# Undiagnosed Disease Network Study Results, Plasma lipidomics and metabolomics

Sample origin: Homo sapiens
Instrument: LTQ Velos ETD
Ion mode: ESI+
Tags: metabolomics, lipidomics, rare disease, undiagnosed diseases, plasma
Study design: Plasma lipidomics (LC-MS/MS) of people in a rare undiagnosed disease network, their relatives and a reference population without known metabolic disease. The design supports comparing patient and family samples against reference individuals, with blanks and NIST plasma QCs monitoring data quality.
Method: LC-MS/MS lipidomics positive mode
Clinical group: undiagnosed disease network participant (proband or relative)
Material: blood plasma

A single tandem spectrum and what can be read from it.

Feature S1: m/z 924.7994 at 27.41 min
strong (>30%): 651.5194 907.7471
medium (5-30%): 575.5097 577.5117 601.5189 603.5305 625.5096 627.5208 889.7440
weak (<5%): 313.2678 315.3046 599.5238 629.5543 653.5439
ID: Best ion formula, uncertain: C59H106NO6+.
